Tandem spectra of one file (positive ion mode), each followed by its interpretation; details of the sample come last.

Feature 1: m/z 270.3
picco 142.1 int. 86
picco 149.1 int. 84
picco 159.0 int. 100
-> Ion formula probably C18H40N+. tR 522 s.

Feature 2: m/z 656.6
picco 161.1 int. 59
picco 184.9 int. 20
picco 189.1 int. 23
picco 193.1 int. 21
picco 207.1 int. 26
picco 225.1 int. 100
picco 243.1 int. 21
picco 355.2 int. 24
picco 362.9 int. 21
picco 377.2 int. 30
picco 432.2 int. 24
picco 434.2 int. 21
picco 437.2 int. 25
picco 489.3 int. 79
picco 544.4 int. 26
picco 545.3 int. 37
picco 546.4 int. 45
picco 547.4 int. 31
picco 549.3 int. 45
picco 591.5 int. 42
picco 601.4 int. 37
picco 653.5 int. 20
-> Ion formula probably C39H78NO6+. tR 722 s.

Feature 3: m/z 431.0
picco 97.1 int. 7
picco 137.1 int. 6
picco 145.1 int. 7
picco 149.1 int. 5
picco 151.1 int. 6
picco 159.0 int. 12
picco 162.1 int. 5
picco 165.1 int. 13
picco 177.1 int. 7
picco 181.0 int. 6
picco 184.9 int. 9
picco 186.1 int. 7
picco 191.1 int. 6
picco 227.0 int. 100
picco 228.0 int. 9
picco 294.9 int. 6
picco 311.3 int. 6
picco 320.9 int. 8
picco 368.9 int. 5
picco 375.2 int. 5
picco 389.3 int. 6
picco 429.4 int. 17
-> Likely inorganic or metal-containing ion. This scan alone may not settle the call. Confidence 0.71. tR 683 s.

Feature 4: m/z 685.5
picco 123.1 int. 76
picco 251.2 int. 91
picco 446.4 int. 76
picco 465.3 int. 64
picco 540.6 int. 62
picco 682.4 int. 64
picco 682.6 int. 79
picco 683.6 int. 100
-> Ion formula probably C41H74NaO6+. Another ion of the same compound would help confirm this. tR 742 s.

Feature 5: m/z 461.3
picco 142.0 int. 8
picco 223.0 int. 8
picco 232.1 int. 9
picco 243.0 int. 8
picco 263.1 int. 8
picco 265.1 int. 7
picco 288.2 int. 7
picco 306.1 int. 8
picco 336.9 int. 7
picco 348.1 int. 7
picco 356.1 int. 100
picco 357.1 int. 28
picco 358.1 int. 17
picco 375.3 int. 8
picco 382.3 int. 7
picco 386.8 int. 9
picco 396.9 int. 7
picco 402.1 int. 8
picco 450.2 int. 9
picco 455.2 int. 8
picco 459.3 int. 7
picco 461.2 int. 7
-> Ion formula probably C24H38NaO7+. Another ion of the same compound would help confirm this. tR 407 s.

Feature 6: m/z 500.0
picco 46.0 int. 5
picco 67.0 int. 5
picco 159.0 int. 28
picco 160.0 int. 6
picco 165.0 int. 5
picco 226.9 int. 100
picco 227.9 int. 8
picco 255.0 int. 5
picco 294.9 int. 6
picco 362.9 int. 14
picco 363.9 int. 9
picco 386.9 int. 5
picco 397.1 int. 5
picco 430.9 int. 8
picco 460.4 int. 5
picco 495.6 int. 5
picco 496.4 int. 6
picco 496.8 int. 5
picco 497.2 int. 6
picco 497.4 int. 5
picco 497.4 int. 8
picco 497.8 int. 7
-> Likely inorganic or metal-containing ion. This scan alone may not settle the call. Confidence 0.74. tR 734 s.

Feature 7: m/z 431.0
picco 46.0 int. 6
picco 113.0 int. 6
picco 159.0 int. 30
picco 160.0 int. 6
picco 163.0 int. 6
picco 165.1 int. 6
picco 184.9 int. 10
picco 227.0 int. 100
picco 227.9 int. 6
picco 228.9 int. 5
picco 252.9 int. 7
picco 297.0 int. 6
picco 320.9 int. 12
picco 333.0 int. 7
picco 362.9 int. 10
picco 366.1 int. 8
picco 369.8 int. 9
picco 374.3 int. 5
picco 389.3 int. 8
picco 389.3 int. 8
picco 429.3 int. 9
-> Likely inorganic or metal-containing ion. This scan alone may not settle the call. Confidence 0.64. tR 652 s.

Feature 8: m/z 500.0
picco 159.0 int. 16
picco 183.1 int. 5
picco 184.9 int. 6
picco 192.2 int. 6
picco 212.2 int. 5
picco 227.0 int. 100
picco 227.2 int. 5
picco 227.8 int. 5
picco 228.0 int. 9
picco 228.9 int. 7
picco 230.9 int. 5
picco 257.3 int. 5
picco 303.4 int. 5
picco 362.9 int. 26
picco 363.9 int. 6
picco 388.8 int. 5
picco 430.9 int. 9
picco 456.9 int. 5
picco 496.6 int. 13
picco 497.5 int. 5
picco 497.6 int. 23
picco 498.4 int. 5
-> Likely inorganic or metal-containing ion. This scan alone may not settle the call. Confidence 0.70. tR 750 s.

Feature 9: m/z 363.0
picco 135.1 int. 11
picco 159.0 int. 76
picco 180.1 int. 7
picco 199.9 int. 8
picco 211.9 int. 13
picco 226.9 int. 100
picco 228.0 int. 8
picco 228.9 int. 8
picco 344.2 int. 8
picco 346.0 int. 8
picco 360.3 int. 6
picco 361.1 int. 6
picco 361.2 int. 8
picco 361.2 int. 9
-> Likely inorganic or metal-containing ion. This scan alone may not settle the call. Confidence 0.55. tR 738 s.

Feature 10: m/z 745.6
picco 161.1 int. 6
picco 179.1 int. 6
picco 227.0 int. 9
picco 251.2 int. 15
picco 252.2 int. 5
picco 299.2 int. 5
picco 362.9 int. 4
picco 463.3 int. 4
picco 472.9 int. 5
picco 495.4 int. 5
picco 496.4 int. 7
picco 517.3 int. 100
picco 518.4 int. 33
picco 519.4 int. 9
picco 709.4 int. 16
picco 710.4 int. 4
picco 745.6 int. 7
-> Ion formula probably C47H85O6+. tR 704 s.

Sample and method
Organism or sample type: Cyanobacteria
Acquired on: maXis
Preparation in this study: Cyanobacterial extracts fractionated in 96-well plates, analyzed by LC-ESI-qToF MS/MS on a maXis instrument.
Run details: method: LC-ESI-qToF MS/MS, maXis
Study: Cyanobacteria
Repository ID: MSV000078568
